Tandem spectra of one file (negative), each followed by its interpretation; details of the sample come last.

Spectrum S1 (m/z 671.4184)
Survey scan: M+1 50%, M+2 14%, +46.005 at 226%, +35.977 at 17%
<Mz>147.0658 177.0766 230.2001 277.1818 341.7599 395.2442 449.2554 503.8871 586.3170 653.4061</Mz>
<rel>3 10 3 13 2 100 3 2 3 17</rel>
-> Losses from the precursor: H2O to 653.4061. Tentative formulas, best first: C39H59O9- (85% of fragment height); C40H55N4O5- (90% of fragment height). If right, neutral C39H60O9, [M-H]-. Assuming C39H59O9-: peaks explained: 653.4061 C39H57O8-, 395.2442 C22H35O6-, 277.1818 C17H25O3-, 177.0766 C7H13O5-. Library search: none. Retention 3.8 min. Collision energy 30.

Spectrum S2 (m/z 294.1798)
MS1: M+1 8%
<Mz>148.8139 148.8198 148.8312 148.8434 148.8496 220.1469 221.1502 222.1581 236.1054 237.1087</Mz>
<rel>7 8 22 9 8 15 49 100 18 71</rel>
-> Ion formula C17H25O4-; adduct and structure open. What was isolated is the M+1 isotope of that ion. Retention 3.8 min. Collision energy 30.

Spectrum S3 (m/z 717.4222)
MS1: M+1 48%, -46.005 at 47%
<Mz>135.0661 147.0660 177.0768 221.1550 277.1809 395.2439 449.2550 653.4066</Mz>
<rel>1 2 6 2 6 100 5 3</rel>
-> Best ion formula, uncertain: C40H61O11-. Retention 3.9 min. Collision energy 30.
Assigned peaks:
177.0768 C7H13O5-
277.1809 C17H25O3-
395.2439 C22H35O6-
449.2550 C25H37O7-

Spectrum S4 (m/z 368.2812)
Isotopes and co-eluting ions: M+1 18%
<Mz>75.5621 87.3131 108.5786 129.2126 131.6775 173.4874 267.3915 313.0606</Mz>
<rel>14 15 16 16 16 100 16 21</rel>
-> Best ion formula, uncertain: C21H38NO4-. This scan alone may not settle the call. Some main peaks are unassigned, so the spectrum may be mixed. Retention 3.8 min. Collision energy 30.

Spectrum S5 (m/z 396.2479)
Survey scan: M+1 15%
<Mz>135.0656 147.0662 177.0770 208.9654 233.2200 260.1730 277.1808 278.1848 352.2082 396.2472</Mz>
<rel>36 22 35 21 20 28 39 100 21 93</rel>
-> Best ion formula, uncertain: C22H35O6-. What was isolated is the M+1 isotope of that ion. Retention 3.8 min. Collision energy 30.

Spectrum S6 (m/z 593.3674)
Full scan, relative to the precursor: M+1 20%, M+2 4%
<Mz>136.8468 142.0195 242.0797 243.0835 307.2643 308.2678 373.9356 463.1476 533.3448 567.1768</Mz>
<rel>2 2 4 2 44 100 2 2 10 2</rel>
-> Ion formula C29H55NO9P-; adduct and structure open. What was isolated is the M+1 isotope of that ion. Retention 3.7 min. Collision energy 30.

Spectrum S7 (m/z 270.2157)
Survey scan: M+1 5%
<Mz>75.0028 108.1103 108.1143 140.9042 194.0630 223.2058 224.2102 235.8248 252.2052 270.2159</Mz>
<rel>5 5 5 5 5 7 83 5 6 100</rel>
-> Ion formula C16H29O3-; adduct and structure open. What was isolated is the M+1 isotope of that ion. Retention 3.9 min. Collision energy 30.

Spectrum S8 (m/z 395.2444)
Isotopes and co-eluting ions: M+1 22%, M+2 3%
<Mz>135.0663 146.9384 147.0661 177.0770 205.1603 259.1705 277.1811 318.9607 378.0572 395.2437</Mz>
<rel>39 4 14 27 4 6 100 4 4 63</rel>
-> [M-H]- of C22H36O6; best candidate, uncertain: CC(C)(C)c1cc(CCC(=O)OCC(CO)(CO)CO)cc(C(C)(C)C)c1O. Retention 3.8 min. Collision energy 30.
Chance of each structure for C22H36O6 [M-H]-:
CC(C)(C)c1cc(CCC(=O)OCC(CO)(CO)CO)cc(C(C)(C)C)c1O, p=0.67
not listed, p=0.33
Assigned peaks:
135.0663 C5H11O4-
147.0661 C6H11O4-
177.0770 C7H13O5-
205.1603 C14H21O-
259.1705 C17H23O2-
277.1811 C17H25O3-
395.2437 precursor

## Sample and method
Species: Helicoverpa armigera
Mass spectrometer: Thermo Fusion Tribrid Orbitrap
Material: whole larvae
Treatment: artificial diet with rCanPI-7 protease inhibitor
Time: late response (48 h)
Medium: artificial diet
Method: negative mode
This injection: sample source: Late
Study: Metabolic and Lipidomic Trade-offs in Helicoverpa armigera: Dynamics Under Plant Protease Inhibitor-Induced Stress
